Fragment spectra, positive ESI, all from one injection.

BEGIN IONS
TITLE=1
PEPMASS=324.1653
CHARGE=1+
130.0862 999 C6H12NO2+
306.1561 757
87.0440 326 C4H7O2+
85.0286 239 C4H5O2+
306.1003 211
288.1443 201 C13H22NO6+ (loss of 2 H2O)
98.0600 181 C5H8NO+
88.0759 156 C4H10NO+
101.0600 155 C5H9O2+
307.1285 141
END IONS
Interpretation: C13H26NO8+; most likely C13H25NO8 as [M+H]+. No structure assigned. (p = 0.87). Eluted at 1.0 min.

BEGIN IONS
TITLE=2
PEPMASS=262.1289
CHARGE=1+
262.1270 999 C11H20NO6+ (precursor)
244.1181 386 C11H18NO5+ (loss of H2O)
126.0550 368 C6H8NO2+
230.1017 349 C10H16NO5+ (loss of CH4O)
216.1029 298
140.0708 269 C7H10NO2+
239.0504 266
182.0818 259 C9H12NO3+ (loss of C2H8O3)
212.0920 254 C10H14NO4+ (loss of CH6O2)
149.0599 251 C9H9O2+
END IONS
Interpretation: The ion is C11H20NO6+. This scan alone may not settle the call. (p = 0.94). Eluted at 1.0 min.

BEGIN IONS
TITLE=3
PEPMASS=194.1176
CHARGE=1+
194.1175 999 C11H16NO2+ (precursor)
135.0441 481 C8H7O2+ (loss of C3H9N)
170.9735 47
171.0265 41
107.0490 37 C7H7O+ (loss of C4H9NO)
142.9784 33
127.0387 22
141.9702 22
END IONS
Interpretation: The ion is C11H16NO2+. This scan alone may not settle the call. (p = 0.98). Eluted at 1.1 min.

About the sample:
Source given for the study: environmental samples
Instrument: Q Exactive
Material: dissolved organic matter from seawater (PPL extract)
Extract: solid phase extraction (PPL), methanol
Method: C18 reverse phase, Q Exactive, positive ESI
Dataset: Lab ETNP 2017 and 2018
